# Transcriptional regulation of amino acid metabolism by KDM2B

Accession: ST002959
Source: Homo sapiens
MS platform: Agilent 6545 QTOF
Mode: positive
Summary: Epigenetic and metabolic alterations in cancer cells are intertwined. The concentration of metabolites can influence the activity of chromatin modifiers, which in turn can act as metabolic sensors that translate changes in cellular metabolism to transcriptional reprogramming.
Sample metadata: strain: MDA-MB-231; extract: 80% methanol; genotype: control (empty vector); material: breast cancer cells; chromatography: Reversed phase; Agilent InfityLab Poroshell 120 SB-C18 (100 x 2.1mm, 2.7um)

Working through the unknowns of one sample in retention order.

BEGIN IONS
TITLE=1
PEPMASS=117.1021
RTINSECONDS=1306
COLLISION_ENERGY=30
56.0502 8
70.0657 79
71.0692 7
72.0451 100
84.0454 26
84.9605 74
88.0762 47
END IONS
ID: C5H13N2O+; most likely C5H12N2O as [M+H]+. No structure assigned. The spectrum may be mixed.
Candidates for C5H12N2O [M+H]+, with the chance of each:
  0.56 Tetramethylurea, CN(C)C(=O)N(C)C
  0.44 none of these
Peak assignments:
  56.0502 C3H6N+
  70.0657 C4H8N+
  72.0451 C3H6NO+
  88.0762 C4H10NO+

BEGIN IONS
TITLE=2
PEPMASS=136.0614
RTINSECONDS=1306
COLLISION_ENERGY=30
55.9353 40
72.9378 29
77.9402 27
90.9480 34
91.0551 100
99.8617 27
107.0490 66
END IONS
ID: Best ion formula, uncertain: C5H6N5+. May be an in-source fragment.

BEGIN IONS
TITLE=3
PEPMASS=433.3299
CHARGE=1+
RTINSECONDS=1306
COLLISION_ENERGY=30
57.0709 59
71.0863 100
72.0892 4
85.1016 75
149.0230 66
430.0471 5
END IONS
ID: C27H45O4+; most likely C27H44O4 as [M+H]+. No structure assigned. Likely class: Benzene and substituted derivatives.
Candidates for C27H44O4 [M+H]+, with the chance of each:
  0.14 CC(C)CCCCCCCOC(=O)c1ccccc1C(=O)OCCCCCCC(C)C
  0.09 2-O-decyl 1-O-nonyl benzene-1,2-dicarboxylate, CCCCCCCCCCOC(=O)c1ccccc1C(=O)OCCCCCCCCC
  0.77 none of these
Peak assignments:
  57.0709 C4H9+
  71.0863 C5H11+
  85.1016 C6H13+
  149.0230 C8H5O3+

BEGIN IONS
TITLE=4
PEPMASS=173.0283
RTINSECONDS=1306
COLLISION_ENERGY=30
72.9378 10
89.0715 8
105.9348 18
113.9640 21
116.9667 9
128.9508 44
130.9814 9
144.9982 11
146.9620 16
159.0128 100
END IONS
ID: Likely inorganic or metal-containing ion.

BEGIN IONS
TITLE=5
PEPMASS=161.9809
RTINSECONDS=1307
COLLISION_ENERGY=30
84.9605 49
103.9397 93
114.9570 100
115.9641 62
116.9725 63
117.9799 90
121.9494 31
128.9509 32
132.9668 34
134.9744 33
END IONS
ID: Likely inorganic or metal-containing ion.

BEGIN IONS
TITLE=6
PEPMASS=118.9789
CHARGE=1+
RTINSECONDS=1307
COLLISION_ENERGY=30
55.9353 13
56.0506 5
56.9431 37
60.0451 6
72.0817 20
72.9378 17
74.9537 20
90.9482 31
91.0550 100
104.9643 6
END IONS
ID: Likely inorganic or metal-containing ion.

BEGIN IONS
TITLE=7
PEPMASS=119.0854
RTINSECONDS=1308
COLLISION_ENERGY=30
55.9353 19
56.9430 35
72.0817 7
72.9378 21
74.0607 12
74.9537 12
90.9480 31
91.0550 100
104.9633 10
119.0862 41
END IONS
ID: The ion is C9H11+. May be an in-source fragment. The spectrum may be mixed.

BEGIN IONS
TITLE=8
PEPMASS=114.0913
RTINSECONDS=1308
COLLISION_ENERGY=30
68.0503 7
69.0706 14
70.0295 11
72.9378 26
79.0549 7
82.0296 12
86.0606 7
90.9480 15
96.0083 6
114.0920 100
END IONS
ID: C6H12NO+; most likely C6H11NO as [M+H]+. No structure assigned.
